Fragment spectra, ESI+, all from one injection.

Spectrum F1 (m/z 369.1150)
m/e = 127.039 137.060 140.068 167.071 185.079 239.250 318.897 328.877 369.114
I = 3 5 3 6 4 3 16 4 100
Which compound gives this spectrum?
Best ion formula, uncertain: C15H22NaO9+. A better scan would help confirm this. Elutes at 1.2 min.

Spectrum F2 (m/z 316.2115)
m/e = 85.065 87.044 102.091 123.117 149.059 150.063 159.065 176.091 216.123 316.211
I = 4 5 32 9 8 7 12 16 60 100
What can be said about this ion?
[M+H]+ of C16H29NO5; best candidate, uncertain: COC(=O)CCC(=O)OCCN1C(C)(C)CC(O)CC1(C)C. (p = 0.62). Elutes at 1.2 min.
Chance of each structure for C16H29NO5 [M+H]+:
  COC(=O)CCC(=O)OCCN1C(C)(C)CC(O)CC1(C)C, p=0.62
  C=C(CC(=O)OC)OOCCN1C(C)(C)CC(O)CC1(C)C, p=0.06
  COC(=O)CCC(=O)OCCN1C(C)(C)CCC(O)C1(C)C, p=0.03
  other, p=0.29
Peak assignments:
  85.065 = C5H9O+
  87.044 = C4H7O2+
  102.091 = C5H12NO+
  123.117 = C9H15+
  149.059 = C9H9O2+
  159.065 = C7H11O4+
  176.091 = C7H14NO4+
  216.123 = C10H18NO4+
  316.211 = C16H30NO5+ precursor

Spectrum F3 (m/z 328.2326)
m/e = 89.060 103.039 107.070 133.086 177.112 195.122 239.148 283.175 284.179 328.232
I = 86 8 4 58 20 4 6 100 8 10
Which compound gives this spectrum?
[M+NH4]+ of C14H30O7; best candidate, uncertain: CCOCCOCCOCCOCCOCCOCCO. (p = 0.62). Elutes at 1.2 min.
Chance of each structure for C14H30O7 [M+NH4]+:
  CCOCCOCCOCCOCCOCCOCCO, p=0.62
  other, p=0.38
Peak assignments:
  89.060 = C4H9O2+
  103.039 = C4H7O3+
  133.086 = C6H13O3+
  177.112 = C8H17O4+
  239.148 = C10H23O6+ loss of C4H11NO
  283.175 = C12H27O7+ loss of C2H7N
  328.232 = C14H34NO7+ precursor

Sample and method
Source given for the study: built environment
Mass spectrometer: Q Exactive
Method: C18 positive ESI Q Exactive Plus
Surface location: couch_Rarmrest
Setting: research building
Extract: 50% ethanol
Material: leather surface swab
Dataset: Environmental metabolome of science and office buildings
Tags: built environment
